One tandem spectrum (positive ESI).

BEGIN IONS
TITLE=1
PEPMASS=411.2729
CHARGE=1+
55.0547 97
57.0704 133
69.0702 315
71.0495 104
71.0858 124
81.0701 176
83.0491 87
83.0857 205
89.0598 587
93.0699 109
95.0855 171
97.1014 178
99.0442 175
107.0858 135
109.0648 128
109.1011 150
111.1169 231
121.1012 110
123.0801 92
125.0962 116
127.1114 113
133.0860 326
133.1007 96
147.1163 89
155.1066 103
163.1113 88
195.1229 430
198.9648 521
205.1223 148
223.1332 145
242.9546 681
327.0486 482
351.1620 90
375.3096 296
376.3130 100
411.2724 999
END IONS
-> Likely formula C21H40O6 ([M+Na]+, ion C21H40NaO6+). Another ion of the same compound would help confirm this. Retention 208 s.
Annotated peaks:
- 55.0547: C4H7+
- 57.0704: C4H9+
- 69.0702: C5H9+
- 71.0495: C4H7O+
- 71.0858: C5H11+
- 81.0701: C6H9+
- 83.0491: C5H7O+
- 83.0857: C6H11+
- 93.0699: C7H9+
- 95.0855: C7H11+
- 97.1014: C7H13+
- 99.0442: C5H7O2+
- 107.0858: C8H11+
- 109.0648: C7H9O+
- 109.1011: C8H13+
- 111.1169: C8H15+
- 121.1012: C9H13+
- 123.0801: C8H11O+
- 125.0962: C8H13O+
- 127.1114: C8H15O+
- 133.1007: C10H13+
- 147.1163: C11H15+
- 155.1066: C9H15O2+
- 163.1113: C11H15O+
- 195.1229: C8H19O5+
- 205.1223: C13H17O2+
- 223.1332: C13H19O3+
- 411.2724: precursor

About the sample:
Organism: Homo sapiens
Acquired on: Q Exactive
Method: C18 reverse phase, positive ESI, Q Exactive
Extract: ethanol-water (9:1)
Material: feces
Time: day 7
Accession: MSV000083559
